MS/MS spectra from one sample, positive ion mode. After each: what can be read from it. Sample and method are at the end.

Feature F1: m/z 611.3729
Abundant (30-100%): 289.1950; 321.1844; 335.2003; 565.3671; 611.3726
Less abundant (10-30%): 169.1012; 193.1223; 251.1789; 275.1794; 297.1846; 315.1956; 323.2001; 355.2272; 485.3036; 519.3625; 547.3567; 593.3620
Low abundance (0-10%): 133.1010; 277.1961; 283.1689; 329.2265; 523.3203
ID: Ion formula probably C40H51O5+. It comes off at 303 s.
Assigned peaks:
133.1010 C10H13+
169.1012 C13H13+
193.1223 C12H17O2+
251.1789 C19H23+
275.1794 C21H23+
277.1961 C21H25+
283.1689 C19H23O2+
289.1950 C22H25+
297.1846 C20H25O2+
315.1956 C20H27O3+
321.1844 C22H25O2+
323.2001 C22H27O2+
329.2265 C25H29+
335.2003 C23H27O2+
355.2272 C23H31O3+
485.3036 C33H41O3+
519.3625 C38H47O+ (C2H4O4 lost)
523.3203 C36H43O3+ (C4H8O2 lost)
547.3567 C39H47O2+ (CH2O2 + H2O lost)
565.3671 C39H49O3+ (CH2O2 lost)
593.3620 C40H49O4+ (H2O lost)
611.3726 precursor

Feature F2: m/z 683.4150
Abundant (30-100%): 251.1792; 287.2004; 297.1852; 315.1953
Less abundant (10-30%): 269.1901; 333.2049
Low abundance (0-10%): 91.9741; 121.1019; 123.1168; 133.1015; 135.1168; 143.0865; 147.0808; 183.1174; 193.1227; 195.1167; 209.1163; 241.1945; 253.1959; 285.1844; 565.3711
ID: Ion formula probably C40H59O9+. Class: Prenol lipids. It comes off at 304 s.
Assigned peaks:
193.1227 C12H17O2+
195.1167 C15H15+
241.1945 C18H25+
251.1792 C19H23+
269.1901 C19H25O+
287.2004 C19H27O2+
297.1852 C20H25O2+
315.1953 C20H27O3+
333.2049 C20H29O4+

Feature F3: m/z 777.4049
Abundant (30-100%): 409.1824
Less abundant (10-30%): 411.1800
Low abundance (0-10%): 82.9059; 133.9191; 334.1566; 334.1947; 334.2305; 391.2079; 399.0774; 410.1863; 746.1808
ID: Ion formula probably C39H62NaO14+. Another ion of the same compound would help confirm this. It comes off at 305 s.

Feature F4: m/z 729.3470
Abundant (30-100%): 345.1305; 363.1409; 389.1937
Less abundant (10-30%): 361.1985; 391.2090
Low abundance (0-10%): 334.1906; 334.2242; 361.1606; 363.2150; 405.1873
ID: Ranked ion formulas (unconfirmed): C37H54NaO13+ (score 0.08, explains 91%). It comes off at 306 s.

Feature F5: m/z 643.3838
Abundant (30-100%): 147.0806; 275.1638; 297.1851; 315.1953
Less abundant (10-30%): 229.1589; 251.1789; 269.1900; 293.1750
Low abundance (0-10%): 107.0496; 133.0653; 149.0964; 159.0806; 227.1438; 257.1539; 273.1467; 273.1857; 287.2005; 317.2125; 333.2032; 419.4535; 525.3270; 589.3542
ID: Ion formula probably C37H55O9+. It comes off at 309 s.
Assigned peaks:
107.0496 C7H7O+
133.0653 C9H9O+
147.0806 C10H11O+
159.0806 C11H11O+
227.1438 C16H19O+
229.1589 C16H21O+
251.1789 C19H23+
257.1539 C17H21O2+
269.1900 C19H25O+
273.1857 C18H25O2+
275.1638 C17H23O3+
287.2005 C19H27O2+
293.1750 C17H25O4+
297.1851 C20H25O2+
315.1953 C20H27O3+
317.2125 C20H29O3+
589.3542 C37H49O6+ (3 H2O lost)
Chance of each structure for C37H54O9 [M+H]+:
0.38 CC=CC=C(OC1C(O)C(C)OC(OCC23CC4C(C)CCC4C4(C=O)CC2C=C(C(C)C)C43C(=O)O)C1O)C(=O)C(CC)CC
0.04 COC(=O)OC1CC2=CC=C3C4CCC(C(C)C=CC(=O)CC(C)(C)OC5CCCCO5)C4(C)CCC3C2(C)C(OC(=O)OC)C1
0.58 other

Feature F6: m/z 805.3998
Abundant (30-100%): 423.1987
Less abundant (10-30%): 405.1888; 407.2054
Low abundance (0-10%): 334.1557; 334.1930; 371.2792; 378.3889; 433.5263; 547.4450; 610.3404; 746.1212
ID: Ion formula probably C40H62NaO15+. It comes off at 312 s.
Assigned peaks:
405.1888 C20H30NaO7+
423.1987 C20H32NaO8+

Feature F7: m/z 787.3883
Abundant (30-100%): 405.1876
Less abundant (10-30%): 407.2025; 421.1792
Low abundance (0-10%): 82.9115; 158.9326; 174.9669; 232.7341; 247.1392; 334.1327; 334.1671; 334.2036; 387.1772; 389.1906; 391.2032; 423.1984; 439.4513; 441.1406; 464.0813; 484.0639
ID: Ion formula probably C40H60NaO14+. Another ion of the same compound would help confirm this. It comes off at 312 s.
Assigned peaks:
387.1772 C20H28NaO6+
389.1906 C29H25O+
405.1876 C20H30NaO7+
423.1984 C20H32NaO8+

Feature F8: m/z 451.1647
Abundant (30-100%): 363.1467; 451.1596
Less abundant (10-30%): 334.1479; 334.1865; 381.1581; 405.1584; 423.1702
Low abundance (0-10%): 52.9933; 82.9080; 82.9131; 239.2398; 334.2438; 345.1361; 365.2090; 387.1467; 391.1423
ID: Mass differences fit CO to 423.1702, CH2O2 to 405.1584. It comes off at 313 s.

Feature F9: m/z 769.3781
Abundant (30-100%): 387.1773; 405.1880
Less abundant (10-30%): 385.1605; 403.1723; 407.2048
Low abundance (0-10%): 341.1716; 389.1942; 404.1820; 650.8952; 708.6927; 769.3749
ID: C40H58NaO13+; most likely C40H58O13 as [M+Na]+. No structure assigned. Class: Steroids and steroid derivatives. Another ion of the same compound would help confirm this. It comes off at 315 s.
Assigned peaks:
385.1605 C29H21O+
387.1773 C20H28NaO6+
403.1723 C20H28NaO7+
405.1880 C20H30NaO7+
769.3749 precursor

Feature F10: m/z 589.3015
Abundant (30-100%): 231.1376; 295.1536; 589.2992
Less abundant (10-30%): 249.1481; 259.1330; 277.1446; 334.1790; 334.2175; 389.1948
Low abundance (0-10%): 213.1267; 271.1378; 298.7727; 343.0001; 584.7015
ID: Possibly a dimer of the ion at 295.1536. Ranked ion formulas (unconfirmed): C32H45O10+ (score 0.77, explains 80%). Assuming C32H45O10+: main product ions: 389.1948 C22H29O6+, 295.1536 C16H23O5+, 277.1446 C16H21O4+, 271.1378 C10H23O8+, 259.1330 C16H19O3+, 249.1481 C15H21O3+, 231.1376 C15H19O2+, 213.1267 C15H17O+. It comes off at 322 s.

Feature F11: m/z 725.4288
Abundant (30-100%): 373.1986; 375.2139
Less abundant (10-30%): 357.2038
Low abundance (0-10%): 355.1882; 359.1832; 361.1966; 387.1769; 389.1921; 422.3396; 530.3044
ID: Ion formula probably C39H63O12+. The selected precursor is its M+2 isotope peak. It comes off at 334 s.

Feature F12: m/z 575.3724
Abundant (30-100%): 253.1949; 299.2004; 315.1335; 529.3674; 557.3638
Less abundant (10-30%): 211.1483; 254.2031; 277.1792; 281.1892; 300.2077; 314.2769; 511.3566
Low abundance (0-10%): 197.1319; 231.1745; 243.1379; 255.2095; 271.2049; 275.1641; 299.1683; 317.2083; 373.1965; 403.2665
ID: Ion formula probably C37H51O5+. It comes off at 336 s.
Assigned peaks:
197.1319 C15H17+
211.1483 C16H19+
231.1745 C16H23O+
243.1379 C16H19O2+
253.1949 C19H25+
254.2031 C19H26+•
271.2049 C19H27O+
275.1641 C17H23O3+
277.1792 C17H25O3+
281.1892 C20H25O+
299.2004 C20H27O2+
300.2077 C20H28O2+•
511.3566 C36H47O2+ (CH2O2 + H2O lost)
529.3674 C36H49O3+ (CH2O2 lost)
557.3638 C37H49O4+ (H2O lost)

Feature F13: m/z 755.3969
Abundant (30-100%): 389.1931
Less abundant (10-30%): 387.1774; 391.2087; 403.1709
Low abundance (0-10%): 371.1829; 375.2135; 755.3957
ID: Ranked ion formulas (unconfirmed): C40H60NaO12+ (score 0.49, explains 97%). It comes off at 336 s.

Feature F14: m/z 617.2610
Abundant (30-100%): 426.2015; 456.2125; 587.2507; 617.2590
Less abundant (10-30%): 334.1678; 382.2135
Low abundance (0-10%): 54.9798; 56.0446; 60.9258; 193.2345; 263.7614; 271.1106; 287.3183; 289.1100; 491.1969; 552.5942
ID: C32H41O12+; most likely C32H40O12 as [M+H]+. No structure assigned. A better scan would help confirm this. It comes off at 343 s.
Assigned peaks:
382.2135 C24H30O4+•
456.2125 C26H32O7+•
587.2507 C31H39O11+ (CH2O lost)
617.2590 precursor

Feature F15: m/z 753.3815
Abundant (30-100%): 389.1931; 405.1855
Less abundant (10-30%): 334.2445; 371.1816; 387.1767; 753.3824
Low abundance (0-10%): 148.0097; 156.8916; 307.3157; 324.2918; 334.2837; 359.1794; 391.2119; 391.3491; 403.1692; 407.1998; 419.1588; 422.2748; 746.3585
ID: Ion formula probably C40H58NaO12+. Another ion of the same compound would help confirm this. It comes off at 349 s.
Assigned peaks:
389.1931 C20H30NaO6+
405.1855 C29H25O2+
753.3824 precursor

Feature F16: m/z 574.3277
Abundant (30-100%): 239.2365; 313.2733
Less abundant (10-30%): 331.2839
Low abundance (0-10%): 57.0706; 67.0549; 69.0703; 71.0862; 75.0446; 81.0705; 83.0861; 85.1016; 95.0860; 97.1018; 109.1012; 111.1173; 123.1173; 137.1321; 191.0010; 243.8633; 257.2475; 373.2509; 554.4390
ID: A weak lead: SQMG 16:0, C25H48O11S, [M+NH4]+. It comes off at 362 s.
Assigned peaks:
57.0706 C4H9+
71.0862 C5H11+
81.0705 C6H9+
83.0861 C6H11+
85.1016 C6H13+
95.0860 C7H11+
97.1018 C7H13+
109.1012 C8H13+
123.1173 C9H15+
239.2365 C16H31O+
257.2475 C16H33O2+
313.2733 C19H37O3+
331.2839 C19H39O4+

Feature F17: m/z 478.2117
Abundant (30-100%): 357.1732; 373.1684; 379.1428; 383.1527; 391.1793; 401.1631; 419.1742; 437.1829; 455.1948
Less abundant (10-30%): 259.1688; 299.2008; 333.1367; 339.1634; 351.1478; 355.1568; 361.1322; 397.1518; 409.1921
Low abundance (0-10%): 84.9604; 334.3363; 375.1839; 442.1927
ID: Ranked ion formulas (unconfirmed): C21H36NO9S+ (score 0.10, explains 92%). It comes off at 363 s.

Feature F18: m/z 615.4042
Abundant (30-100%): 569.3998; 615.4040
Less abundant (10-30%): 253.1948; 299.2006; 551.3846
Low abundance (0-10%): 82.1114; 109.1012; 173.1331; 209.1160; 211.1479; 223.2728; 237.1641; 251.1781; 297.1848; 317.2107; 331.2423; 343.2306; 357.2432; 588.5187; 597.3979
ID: Ion formula probably C40H55O5+. It comes off at 364 s.
Assigned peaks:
211.1479 C16H19+
237.1641 C18H21+
253.1948 C19H25+
297.1848 C20H25O2+
299.2006 C20H27O2+
317.2107 C20H29O3+
331.2423 C25H31+
357.2432 C23H33O3+
569.3998 C39H53O3+ (CH2O2 lost)
615.4040 precursor

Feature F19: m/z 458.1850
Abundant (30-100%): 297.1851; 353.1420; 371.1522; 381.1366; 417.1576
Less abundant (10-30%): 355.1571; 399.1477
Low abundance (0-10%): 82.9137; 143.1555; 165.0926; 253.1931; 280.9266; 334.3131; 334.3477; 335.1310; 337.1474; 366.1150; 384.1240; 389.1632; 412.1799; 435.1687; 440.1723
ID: Ranked ion formulas (unconfirmed): C21H32NO8S+ (score 0.81, explains 83%). Top candidate: [M+H]+ of C21H31NO8S. Assuming C21H32NO8S+: fragment formulas: 440.1723 C21H30NO7S+, 417.1576 C19H29O8S+, 399.1477 C19H27O7S+, 389.1632 C18H29O7S+, 381.1366 C19H25O6S+, 371.1522 C18H27O6S+, 355.1571 C18H27O5S+, 353.1420 C18H25O5S+, 337.1474 C18H25O4S+, 335.1310 C18H23O4S+, 297.1851 C20H25O2+. It comes off at 399 s.

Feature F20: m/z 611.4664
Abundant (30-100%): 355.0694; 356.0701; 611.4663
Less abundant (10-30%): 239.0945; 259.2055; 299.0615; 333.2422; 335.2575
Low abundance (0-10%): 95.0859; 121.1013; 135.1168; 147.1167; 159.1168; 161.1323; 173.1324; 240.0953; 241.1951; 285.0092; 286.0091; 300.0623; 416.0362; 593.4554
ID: Ion formula probably C39H63O5+. It comes off at 497 s.

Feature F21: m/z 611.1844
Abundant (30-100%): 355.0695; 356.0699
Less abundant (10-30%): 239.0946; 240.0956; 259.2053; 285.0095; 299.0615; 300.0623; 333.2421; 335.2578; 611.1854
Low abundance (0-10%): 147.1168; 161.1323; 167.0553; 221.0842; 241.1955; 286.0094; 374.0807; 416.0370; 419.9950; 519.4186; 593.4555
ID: Fragments with one fitting formula: 161.1323 C12H17+, 147.1168 C11H15+. It comes off at 497 s.

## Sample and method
Organism or sample type: Pinus strobus
Acquired on: Orbitrap Fusion
Study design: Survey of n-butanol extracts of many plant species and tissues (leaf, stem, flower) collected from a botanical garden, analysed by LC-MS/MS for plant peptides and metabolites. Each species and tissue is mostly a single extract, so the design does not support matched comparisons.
Setting: botanical garden, adult live plants
Material: flower
Title: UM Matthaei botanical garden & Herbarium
